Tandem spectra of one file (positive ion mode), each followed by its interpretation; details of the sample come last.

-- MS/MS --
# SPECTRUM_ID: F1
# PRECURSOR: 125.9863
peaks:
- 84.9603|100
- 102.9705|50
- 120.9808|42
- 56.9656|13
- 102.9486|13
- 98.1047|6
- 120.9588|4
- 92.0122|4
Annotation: Reads as inorganic or metal-containing ion. Confidence 0.80. Elutes at 863 s.

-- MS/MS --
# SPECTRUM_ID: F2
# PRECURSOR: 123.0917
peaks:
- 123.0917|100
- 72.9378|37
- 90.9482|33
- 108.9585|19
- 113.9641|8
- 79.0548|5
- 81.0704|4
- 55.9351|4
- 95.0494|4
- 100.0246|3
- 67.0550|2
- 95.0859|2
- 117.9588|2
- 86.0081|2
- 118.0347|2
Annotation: Best ion formula, uncertain: C7H11N2+. The call may need more than this one scan. Elutes at 854 s.

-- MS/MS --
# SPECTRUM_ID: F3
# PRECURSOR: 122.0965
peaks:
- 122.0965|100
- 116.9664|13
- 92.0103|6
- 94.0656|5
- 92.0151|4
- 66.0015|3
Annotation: Best ion formula, uncertain: C8H12N+. A better scan would help confirm this. Elutes at 870 s.

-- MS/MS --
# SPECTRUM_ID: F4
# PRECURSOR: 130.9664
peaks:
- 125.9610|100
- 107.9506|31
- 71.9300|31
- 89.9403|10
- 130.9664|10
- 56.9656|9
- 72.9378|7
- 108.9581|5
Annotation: Reads as inorganic or metal-containing ion. Confidence 0.80. Elutes at 860 s.

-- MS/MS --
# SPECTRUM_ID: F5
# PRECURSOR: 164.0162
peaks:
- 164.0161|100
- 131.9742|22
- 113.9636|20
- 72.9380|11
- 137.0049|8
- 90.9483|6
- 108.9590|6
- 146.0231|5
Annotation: Reads as inorganic or metal-containing ion. Confidence 0.80. Elutes at 868 s.

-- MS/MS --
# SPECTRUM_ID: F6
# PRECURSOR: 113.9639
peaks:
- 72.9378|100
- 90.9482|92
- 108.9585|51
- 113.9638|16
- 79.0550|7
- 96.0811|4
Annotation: Probably not a sample metabolite as such: iron adduct ion, FeC2H4NO+. Confidence 0.97. Elutes at 853 s.

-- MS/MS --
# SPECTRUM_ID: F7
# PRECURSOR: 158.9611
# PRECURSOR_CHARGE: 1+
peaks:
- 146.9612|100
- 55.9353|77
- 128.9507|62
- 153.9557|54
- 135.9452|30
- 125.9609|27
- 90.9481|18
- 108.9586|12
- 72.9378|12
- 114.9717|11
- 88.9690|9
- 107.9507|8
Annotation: Reads as inorganic or metal-containing ion. Confidence 0.80. Elutes at 854 s.

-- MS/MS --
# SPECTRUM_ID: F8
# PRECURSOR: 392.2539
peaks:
- 149.0231|100 = C8H5O3+
- 120.0807|59 = C8H10N+
- 86.0968|38 = C5H12N+
- 150.0262|37
- 71.0860|14 = C5H11+
- 233.1637|13
- 261.1617|12
- 57.0707|12 = C4H9+
- 92.0129|11
- 213.9683|8
- 256.1851|8
- 323.8913|7
- 129.1088|7
- 72.9486|7
- 51.9470|7
Annotation: [M+H]+ of C21H33N3O4; a weak lead is Leu-Leu-Phe, CC(C)CC(N)C(=O)NC(CC(C)C)C(=O)NC(Cc1ccccc1)C(=O)O or something close to it. Class: Polypeptides. A better scan would help confirm this. Confidence 0.52. Elutes at 851 s.
Possible structures for C21H33N3O4 [M+H]+ (probability): Leu-Leu-Phe, CC(C)CC(N)C(=O)NC(CC(C)C)C(=O)NC(Cc1ccccc1)C(=O)O 0.21; Leu-Ile-Phe, CCC(C)C(NC(=O)C(N)CC(C)C)C(=O)NC(Cc1ccccc1)C(=O)O 0.09; Ile-Leu-Phe, CCC(C)C(N)C(=O)NC(CC(C)C)C(=O)NC(Cc1ccccc1)C(=O)O 0.05; Ile-Ile-Phe, CCC(C)C(N)C(=O)NC(C(=O)NC(Cc1ccccc1)C(=O)O)C(C)CC 0.05; other 0.60

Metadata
MS platform: Q Exactive
Method: iterative inclusion list acquisition
Material: sewage sludge
Study: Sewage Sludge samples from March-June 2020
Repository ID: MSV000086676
